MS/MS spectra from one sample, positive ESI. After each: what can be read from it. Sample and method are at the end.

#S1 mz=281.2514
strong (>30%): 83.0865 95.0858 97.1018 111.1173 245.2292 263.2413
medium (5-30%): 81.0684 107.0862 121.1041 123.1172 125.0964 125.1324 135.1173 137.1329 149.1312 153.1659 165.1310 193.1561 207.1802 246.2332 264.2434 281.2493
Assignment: Precursor loses H2O to 263.2413, 2 H2O to 245.2292. No formula scored well. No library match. Retention 6.0 min.

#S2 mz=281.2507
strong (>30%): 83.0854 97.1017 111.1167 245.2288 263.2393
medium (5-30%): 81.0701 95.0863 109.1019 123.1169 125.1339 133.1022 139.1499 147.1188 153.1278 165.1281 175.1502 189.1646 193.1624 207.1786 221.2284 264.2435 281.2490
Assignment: The ion is C18H33O2+. Retention 6.0 min.

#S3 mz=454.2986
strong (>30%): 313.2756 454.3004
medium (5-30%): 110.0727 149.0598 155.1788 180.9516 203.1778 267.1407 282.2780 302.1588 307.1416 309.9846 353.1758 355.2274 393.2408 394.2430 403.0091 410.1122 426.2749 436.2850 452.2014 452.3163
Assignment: Ion formula probably C28H40NO4+. This scan alone may not settle the call. Retention 6.0 min.

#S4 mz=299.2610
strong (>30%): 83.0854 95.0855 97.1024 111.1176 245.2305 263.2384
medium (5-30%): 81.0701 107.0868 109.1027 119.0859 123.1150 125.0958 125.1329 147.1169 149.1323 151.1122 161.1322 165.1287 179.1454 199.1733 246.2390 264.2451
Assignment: The ion is C18H35O3+. (p = 1.00). Retention 5.9 min.
Assigned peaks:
- 81.0701 C6H9+
- 83.0854 C6H11+
- 95.0855 C7H11+
- 97.1024 C7H13+
- 107.0868 C8H11+ (loss of C10H24O3)
- 111.1176 C8H15+ (loss of C10H20O3)
- 119.0859 C9H11+ (loss of C9H24O3)
- 125.0958 C8H13O+ (loss of C10H22O2)
- 125.1329 C9H17+ (loss of C9H18O3)
- 147.1169 C11H15+ (loss of C7H20O3)
- 149.1323 C11H17+ (loss of C7H18O3)
- 151.1122 C10H15O+ (loss of C8H20O2)
- 161.1322 C12H17+ (loss of C6H18O3)
- 263.2384 C18H31O+ (loss of 2 H2O)

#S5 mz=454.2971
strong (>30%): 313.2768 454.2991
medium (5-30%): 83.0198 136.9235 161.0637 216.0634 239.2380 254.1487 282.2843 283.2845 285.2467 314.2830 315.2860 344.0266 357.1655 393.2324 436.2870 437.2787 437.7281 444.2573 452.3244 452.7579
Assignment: The ion is C21H45NO7P+. This scan alone may not settle the call. Retention 6.1 min.

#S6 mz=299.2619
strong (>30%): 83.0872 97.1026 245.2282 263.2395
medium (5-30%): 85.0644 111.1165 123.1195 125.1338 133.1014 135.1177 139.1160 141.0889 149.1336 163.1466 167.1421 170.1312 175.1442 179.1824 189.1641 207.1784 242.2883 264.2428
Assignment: Precursor loses 2 H2O to 263.2395. No formula scored well. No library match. Retention 6.0 min.

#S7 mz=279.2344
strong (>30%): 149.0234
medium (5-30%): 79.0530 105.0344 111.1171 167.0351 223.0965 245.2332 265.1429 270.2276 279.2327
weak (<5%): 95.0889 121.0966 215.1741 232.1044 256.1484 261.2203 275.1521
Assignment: The ion is C18H31O2+. This scan alone may not settle the call. Some main peaks are unassigned, so the spectrum may be mixed. Retention 6.1 min.

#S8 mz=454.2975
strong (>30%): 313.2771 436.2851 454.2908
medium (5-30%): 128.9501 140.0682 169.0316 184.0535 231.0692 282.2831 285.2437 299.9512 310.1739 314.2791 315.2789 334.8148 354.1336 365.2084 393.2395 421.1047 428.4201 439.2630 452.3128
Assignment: Ion formula probably C28H40NO4+. This scan alone may not settle the call. (p = 0.74). Retention 6.0 min.
Assigned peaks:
- 285.2437 C17H33O3+ (loss of C11H7NO)
- 365.2084 C24H29O3+ (loss of C4H11NO)
- 393.2395 C26H33O3+ (loss of C2H7NO)
- 436.2851 C28H38NO3+ (loss of H2O)
- 454.2908 C28H40NO4+ (precursor)

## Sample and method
Organism: Homo sapiens
MS platform: impact
Extract: ethanol-water (9:1)
Clinical group: healthy
Time: day 12
Method: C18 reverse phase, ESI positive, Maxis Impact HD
Material: feces
Project: Malawi Legume Study
Accession: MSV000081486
